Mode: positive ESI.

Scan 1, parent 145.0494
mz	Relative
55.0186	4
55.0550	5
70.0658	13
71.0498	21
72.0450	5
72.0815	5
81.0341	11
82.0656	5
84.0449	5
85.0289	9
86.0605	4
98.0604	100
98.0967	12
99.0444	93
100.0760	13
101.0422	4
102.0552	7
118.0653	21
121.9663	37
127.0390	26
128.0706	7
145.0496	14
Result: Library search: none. No formula scored well. Losses from the precursor: H2O to 127.0390, CH2O2 to 99.0444, CH2O2 + H2O to 81.0341, C2H2O3 to 71.0498. Fragments with one fitting formula: 127.0390 C6H7O3+, 99.0444 C5H7O2+, 85.0289 C4H5O2+, 84.0449 C4H6NO+, 82.0656 C5H8N+, 81.0341 C5H5O+, 71.0498 C4H7O+. Eluted at 10.1 min. CE 30.

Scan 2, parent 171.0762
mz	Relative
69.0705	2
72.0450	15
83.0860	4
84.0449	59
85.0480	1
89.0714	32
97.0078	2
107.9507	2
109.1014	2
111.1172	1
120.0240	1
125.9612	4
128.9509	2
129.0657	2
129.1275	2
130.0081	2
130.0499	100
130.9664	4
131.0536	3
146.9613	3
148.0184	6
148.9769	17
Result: [M+H-H2O]+ of C7H12N2O4; best candidate, uncertain: Aceglutamide, CC(=O)NC(CCC(N)=O)C(=O)O. The spectrum may be mixed. Eluted at 10.1 min. CE 30.
Annotated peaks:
130.0499: C5H8NO3+ (loss of C2H3N)
89.0714: C3H9N2O+ (loss of C4H2O2)
84.0449: C4H6NO+ (loss of C3H5NO2)
83.0860: C6H11+ (loss of CN2O3)
72.0450: C3H6NO+ (loss of C4H5NO2)
Ranked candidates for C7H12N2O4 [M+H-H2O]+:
Aceglutamide, CC(=O)NC(CCC(N)=O)C(=O)O (0.55)
none of these (0.45)

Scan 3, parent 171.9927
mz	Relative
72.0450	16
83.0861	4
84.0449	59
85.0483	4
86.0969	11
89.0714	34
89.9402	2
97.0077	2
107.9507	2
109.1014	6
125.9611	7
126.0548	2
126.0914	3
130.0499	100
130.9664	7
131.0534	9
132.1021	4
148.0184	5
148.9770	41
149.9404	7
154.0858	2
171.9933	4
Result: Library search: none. No formula scored well. The spectrum may be mixed. Eluted at 10.1 min. CE 30.

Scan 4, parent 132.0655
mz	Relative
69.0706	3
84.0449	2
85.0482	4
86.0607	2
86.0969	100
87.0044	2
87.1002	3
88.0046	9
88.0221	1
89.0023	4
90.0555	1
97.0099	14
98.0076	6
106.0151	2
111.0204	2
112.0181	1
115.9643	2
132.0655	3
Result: Tentative composition C5H10NO3+. Some main peaks are unassigned, so the spectrum may be mixed. The spectrum may be mixed. Eluted at 10.1 min. CE 30.

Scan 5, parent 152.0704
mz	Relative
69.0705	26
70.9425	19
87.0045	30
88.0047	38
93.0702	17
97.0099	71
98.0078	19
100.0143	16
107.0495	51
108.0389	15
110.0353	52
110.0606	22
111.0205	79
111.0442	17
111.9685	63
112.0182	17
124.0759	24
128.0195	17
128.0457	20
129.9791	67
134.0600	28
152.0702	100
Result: C8H10NO2+; most likely C8H9NO2 as [M+H]+. No structure assigned. Eluted at 10.1 min. CE 30.

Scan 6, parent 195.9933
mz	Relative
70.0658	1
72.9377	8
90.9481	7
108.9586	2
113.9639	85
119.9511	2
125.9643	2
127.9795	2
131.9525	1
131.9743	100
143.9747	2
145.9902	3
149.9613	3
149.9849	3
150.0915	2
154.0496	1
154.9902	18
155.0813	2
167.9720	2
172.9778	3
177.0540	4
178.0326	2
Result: Likely inorganic or metal-containing ion. The spectrum may be mixed. Eluted at 10.1 min. CE 30.

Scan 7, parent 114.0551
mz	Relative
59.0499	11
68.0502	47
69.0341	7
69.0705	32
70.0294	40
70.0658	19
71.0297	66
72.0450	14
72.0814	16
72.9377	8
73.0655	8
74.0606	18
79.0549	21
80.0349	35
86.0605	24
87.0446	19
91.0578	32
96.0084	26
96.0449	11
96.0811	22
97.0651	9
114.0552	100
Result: C5H8NO2+; most likely C5H7NO2 as [M+H]+. No structure assigned. The spectrum may be mixed. Eluted at 10.1 min. CE 30.

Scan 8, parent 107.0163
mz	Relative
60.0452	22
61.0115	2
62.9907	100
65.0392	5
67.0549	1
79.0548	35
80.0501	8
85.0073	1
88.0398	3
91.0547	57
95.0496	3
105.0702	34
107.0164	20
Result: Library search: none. No formula scored well. The spectrum may be mixed. Eluted at 10.1 min. CE 30.

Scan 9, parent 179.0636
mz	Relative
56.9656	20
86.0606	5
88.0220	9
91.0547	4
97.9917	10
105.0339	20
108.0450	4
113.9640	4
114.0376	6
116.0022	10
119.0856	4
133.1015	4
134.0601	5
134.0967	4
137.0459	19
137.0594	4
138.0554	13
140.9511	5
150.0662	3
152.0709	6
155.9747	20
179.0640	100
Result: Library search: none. No formula scored well. Fragments with one fitting formula: 119.0856 C9H11+, 91.0547 C7H7+. The spectrum may be mixed. Eluted at 10.1 min. CE 30.

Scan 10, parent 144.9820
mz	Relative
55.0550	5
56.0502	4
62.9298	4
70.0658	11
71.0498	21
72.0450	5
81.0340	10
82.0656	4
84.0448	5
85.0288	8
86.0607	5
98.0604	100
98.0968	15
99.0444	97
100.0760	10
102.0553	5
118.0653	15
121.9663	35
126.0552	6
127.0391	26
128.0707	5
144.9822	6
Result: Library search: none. No formula scored well. The spectrum may be mixed. Eluted at 10.1 min. CE 30.

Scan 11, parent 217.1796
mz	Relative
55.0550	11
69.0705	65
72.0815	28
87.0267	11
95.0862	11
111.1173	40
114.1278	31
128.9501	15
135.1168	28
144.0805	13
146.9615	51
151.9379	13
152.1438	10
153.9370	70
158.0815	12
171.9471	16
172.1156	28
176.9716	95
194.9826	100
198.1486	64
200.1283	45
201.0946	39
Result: C12H25O3+; most likely C12H24O3 as [M+H]+. No structure assigned. Some main peaks are unassigned, so the spectrum may be mixed. Eluted at 10.1 min. CE 30.

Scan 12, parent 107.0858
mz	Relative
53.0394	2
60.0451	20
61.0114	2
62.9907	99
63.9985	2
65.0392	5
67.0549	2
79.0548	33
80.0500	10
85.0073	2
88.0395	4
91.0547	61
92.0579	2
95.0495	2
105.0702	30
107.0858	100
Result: Composition C8H11+; not identified further. Eluted at 10.1 min. CE 30.

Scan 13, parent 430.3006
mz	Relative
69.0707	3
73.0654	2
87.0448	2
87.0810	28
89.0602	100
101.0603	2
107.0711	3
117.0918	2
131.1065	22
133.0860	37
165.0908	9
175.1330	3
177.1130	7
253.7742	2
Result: [M+NH4]+ of C19H40O9; best candidate, uncertain: CCCOCCOCCOCCOCCOCCOCCOCCOCCO. Class: Organooxygen compounds. Eluted at 10.1 min. CE 30.
Annotated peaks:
177.1130: C8H17O4+
165.0908: C10H13O2+
133.0860: C6H13O3+
131.1065: C7H15O2+
89.0602: C4H9O2+
87.0810: C5H11O+
Ranked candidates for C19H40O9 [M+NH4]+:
CCCOCCOCCOCCOCCOCCOCCOCCOCCO (0.54)
CC(C)OCCOCCOCCOCCOCCOCCOCCOCCO (0.07)
none of these (0.39)

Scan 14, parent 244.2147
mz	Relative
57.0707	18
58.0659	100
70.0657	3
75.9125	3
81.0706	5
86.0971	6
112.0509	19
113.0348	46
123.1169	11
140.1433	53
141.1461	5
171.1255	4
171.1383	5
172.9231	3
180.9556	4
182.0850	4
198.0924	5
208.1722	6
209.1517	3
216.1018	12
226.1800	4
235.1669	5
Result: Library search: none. No formula scored well. Fragments with one fitting formula: 171.1383 C10H19O2+. Eluted at 10.1 min. CE 30.

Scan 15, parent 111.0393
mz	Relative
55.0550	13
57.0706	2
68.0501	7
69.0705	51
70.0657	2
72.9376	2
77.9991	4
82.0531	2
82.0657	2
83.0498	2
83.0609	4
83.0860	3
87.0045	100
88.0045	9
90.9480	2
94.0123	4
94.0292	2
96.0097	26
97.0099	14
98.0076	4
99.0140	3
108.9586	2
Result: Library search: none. No formula scored well. The spectrum may be mixed. Eluted at 10.1 min. CE 30.

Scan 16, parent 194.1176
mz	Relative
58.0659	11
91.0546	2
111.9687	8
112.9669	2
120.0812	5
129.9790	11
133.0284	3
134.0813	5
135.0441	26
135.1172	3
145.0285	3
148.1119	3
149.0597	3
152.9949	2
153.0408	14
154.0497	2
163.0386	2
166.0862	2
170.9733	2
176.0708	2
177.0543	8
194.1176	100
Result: Composition C11H16NO2+; not identified further. Eluted at 10.1 min. CE 30.

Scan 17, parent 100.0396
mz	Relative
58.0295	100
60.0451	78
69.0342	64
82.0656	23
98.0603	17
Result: C4H6NO2+; most likely C4H5NO2 as [M+H]+. No structure assigned. The spectrum may be mixed. Eluted at 10.1 min. CE 30.
Annotated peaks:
58.0295: C2H4NO+ (loss of C2H2O)

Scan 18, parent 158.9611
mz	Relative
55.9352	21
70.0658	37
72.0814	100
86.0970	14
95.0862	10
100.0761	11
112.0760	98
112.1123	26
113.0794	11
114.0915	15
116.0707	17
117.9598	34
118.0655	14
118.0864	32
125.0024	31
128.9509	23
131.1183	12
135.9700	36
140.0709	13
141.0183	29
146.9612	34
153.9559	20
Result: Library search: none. No formula scored well. Losses from the precursor: CH2O to 128.9509. Eluted at 10.1 min. CE 30.

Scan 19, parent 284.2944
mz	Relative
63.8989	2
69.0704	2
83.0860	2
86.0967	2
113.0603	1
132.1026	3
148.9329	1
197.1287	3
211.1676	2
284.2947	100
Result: Composition C18H38NO+; not identified further. Eluted at 10.1 min. CE 30.

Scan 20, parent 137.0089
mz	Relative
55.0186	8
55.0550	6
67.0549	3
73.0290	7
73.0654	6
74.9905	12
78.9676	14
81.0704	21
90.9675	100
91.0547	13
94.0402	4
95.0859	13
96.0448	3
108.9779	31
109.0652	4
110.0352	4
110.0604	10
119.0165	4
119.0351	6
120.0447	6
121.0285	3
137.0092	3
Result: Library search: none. Ranked ion formulas (unconfirmed): C4H9OS2+ (43% of fragment height). Losses from the precursor: C2H4 to 108.9779, C2H6O to 90.9675. The spectrum may be mixed. Eluted at 10.1 min. CE 30.

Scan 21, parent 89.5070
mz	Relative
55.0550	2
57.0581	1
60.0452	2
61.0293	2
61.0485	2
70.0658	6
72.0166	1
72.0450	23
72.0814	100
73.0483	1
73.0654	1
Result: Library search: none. No formula scored well. The spectrum may be mixed. Eluted at 10.1 min. CE 30.

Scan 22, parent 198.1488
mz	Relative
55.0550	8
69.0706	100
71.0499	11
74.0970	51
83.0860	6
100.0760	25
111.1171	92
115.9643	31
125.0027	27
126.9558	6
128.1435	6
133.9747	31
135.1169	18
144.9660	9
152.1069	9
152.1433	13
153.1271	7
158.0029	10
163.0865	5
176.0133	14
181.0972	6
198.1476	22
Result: Tentative composition C11H20NO2+. The spectrum may be mixed. Eluted at 10.1 min. CE 30.
Annotated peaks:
198.1476: C11H20NO2+ precursor
153.1271: C10H17O+ (loss of CH3NO)
152.1433: C10H18N+ (loss of CH2O2)
152.1069: C9H14NO+ (loss of C2H6O)
135.1169: C10H15+ (loss of CH5NO2)
128.1435: C8H18N+ (loss of C3H2O2)
111.1171: C8H15+ (loss of C3H5NO2)
100.0760: C5H10NO+ (loss of C6H10O)
83.0860: C6H11+ (loss of C5H9NO2)
74.0970: C4H12N+ (loss of C7H8O2)
71.0499: C4H7O+ (loss of C7H13NO)
69.0706: C5H9+ (loss of C6H11NO2)
55.0550: C4H7+ (loss of C7H13NO2)

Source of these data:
Source: Mus musculus
Acquired on: Thermo Q Exactive Orbitrap
This injection: treatment: sham surgery; method: positive mode; strain: C57BL/6; material: kidney; time: day 21 after surgery
Data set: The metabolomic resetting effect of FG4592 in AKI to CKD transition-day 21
